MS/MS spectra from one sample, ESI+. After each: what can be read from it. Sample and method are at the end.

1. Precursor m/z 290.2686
88.0755 31 C4H10NO+
118.0852 5 C5H12NO2+
242.2473 100 C15H32NO+ loss of CH4O2
243.2489 18
272.2609 5 C16H34NO2+ loss of H2O
290.2671 33 precursor
Annotation: Ion formula probably C16H36NO3+. Confidence 0.50. RT 323 s.
Candidates for C16H36NO3 [M]+, with the chance of each: dodecyl-hydroxy-bis(2-hydroxyethyl)azanium, CCCCCCCCCCCC[N+](O)(CCO)CCO: 0.43; other: 0.57

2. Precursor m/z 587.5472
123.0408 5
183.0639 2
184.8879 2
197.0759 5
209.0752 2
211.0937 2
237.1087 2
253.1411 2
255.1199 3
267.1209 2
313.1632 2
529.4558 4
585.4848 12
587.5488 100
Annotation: The ion is C36H72N2NaO2+. Another ion of the same compound would help confirm this. RT 591 s.

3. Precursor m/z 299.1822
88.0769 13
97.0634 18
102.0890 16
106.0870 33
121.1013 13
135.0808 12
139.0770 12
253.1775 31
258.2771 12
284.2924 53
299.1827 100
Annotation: Losses from the precursor: CH2O2 to 253.1775. Low-mass fragments fit 106.0870 C4H12NO2+, 88.0769 C4H10NO+. No confident formula. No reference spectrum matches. RT 356 s.

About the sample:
Instrument: maXis
Run type: blank
Method: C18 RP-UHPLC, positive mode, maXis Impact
Project: SEED Mouse Fecal
Keywords: mouse, fecal, SEED
Repository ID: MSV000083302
